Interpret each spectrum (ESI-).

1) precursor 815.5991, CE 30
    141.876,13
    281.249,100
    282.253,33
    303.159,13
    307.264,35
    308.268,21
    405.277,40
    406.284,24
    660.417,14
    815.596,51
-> Likely the lipid PS O-39:2 (C45H86NO9P, [M-H]-). The selected precursor is its M+1 isotope peak. The spectrum may be mixed. RT 15.3 min.

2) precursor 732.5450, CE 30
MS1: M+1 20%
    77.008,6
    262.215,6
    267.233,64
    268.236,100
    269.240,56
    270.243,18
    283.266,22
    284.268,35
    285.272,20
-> Best ion formula, uncertain: C40H77NO8P-. The selected precursor is its M+2 isotope peak. RT 15.3 min.

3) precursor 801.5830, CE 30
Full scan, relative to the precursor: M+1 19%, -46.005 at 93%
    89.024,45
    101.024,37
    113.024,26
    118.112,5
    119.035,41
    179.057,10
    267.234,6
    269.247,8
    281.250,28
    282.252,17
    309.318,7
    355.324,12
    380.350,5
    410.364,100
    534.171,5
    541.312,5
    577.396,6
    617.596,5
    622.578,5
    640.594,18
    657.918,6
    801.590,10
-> The ion is C44H83NO9P-. Likely class: Glycerophospholipids. The selected precursor is its M+1 isotope peak. RT 15.5 min.

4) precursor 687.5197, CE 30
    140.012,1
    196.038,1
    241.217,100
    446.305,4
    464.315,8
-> Not annotated. RT 15.6 min.

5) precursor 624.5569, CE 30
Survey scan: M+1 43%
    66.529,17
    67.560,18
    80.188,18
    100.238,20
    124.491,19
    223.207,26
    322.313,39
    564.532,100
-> The ion is C38H74NO5-. RT 15.8 min.

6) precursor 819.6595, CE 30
    168.044,19 <C4H11NO4P->
    272.219,5
    694.906,6
    745.624,100 <C42H86N2O6P- (loss of C3H6O2)>
    746.626,18
    793.161,5
-> Likely the lipid SM 38:0;O2 (C43H89N2O6P, [M+CH3COO]-). RT 15.8 min.

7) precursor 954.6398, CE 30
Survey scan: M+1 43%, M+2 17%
    141.017,100 <C4H6NaO4->
    295.264,11 <C19H35O2->
    314.942,7
    737.513,6 <C42H74O8P->
    816.340,7
-> Best ion formula, uncertain: C50H94NNaO12P-. Another ion of the same compound would help confirm this. RT 15.9 min.

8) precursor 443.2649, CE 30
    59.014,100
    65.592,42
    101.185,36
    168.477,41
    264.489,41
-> Best ion formula, uncertain: C23H39O8-. Another ion of the same compound would help confirm this. Much of the strong signal is not assigned to this ion. The spectrum may be mixed. RT 16.0 min.

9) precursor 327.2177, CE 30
    59.014,100 <C2H3O2->
    59.888,43
    99.045,47 <C5H7O2->
    260.244,42
    313.863,45
    327.215,59 <C18H31O5- precursor>
-> Best ion formula, uncertain: C18H31O5-. Another ion of the same compound would help confirm this. The spectrum may be mixed. RT 16.1 min.

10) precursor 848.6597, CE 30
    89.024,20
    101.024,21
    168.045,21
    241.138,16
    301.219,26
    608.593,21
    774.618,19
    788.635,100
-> No confident match or formula. The spectrum may be mixed. RT 16.1 min.

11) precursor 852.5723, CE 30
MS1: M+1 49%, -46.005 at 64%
    100.934,10
    295.265,100 <C19H35O2->
    372.529,9
    770.570,23
-> Best ion formula, uncertain: C45H84NNaO10P-. Another ion of the same compound would help confirm this. RT 16.4 min.

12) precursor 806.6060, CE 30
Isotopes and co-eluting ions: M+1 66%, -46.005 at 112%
    255.231,8
    281.249,100 <C18H33O2->
    281.285,10 <C19H37O->
    282.251,13
    542.355,8
    806.606,11 <C47H85NO7P- precursor>
-> Best ion formula, uncertain: C47H85NO7P-. Likely class: Glycerophospholipids. RT 16.4 min.

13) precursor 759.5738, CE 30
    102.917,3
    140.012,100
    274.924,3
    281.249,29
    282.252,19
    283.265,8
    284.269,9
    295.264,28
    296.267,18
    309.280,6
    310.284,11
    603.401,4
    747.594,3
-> Likely the lipid PE 37:1 (C42H82NO8P, [M-H]-). The selected precursor is its M+1 isotope peak. The spectrum may be mixed. RT 16.4 min.

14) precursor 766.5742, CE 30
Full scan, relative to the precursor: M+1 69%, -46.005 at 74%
    80.529,43
    121.030,67 <C7H5O2->
    129.375,55
    255.374,53
    305.249,100 <C20H33O2->
-> Best ion formula, uncertain: C44H81NO7P-. Likely class: Glycerophospholipids. A better scan would help confirm this. RT 16.4 min.

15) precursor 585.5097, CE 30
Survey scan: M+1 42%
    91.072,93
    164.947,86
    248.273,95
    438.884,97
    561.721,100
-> Reads as inorganic or metal-containing ion. RT 16.5 min.

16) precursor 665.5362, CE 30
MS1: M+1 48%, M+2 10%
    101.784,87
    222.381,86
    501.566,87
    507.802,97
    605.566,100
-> Reads as inorganic or metal-containing ion. A better scan would help confirm this. RT 16.5 min.

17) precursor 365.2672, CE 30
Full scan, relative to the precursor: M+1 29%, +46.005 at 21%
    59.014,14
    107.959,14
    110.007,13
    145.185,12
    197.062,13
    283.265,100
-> Formula candidates: C20H36F3O2- 0.11. RT 16.5 min.

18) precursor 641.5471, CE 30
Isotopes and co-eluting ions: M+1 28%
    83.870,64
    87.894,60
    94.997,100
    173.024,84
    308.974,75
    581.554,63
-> Reads as inorganic or metal-containing ion. RT 16.6 min.

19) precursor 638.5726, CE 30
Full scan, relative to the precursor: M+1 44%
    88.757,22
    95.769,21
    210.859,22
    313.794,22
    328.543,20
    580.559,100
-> The ion is C39H76NO5-. A better scan would help confirm this. Much of the strong signal is not assigned to this ion. RT 16.6 min.

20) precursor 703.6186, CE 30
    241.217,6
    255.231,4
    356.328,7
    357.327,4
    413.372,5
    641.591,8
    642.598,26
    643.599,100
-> Losses from the precursor: C2H4O2 to 643.599. Formula candidates: C40H83N2O7- 0.11. The spectrum may be mixed. RT 16.7 min.

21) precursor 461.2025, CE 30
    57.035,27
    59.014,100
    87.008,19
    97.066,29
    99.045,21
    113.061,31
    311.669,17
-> No confident match or formula. The spectrum may be mixed. RT 16.7 min.

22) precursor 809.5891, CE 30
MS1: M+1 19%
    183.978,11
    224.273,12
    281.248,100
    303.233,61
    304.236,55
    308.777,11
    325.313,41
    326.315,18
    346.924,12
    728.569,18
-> Best ion formula, uncertain: C46H83NO8P-. RT 16.7 min.

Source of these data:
Organism or sample type: Caenorhabditis elegans
Instrument: Thermo Orbitrap ID-X Tribrid
Sample metadata: material: whole worms (day 1 adults); medium: NGM plates with OP50, 51 mM NaCl; time: day 1 adult; genotype: osm-8(dr170) ptr-23(dr180) double mutant; method: negative mode lipidomics, C18; sample source: C.Elegans tissue
Data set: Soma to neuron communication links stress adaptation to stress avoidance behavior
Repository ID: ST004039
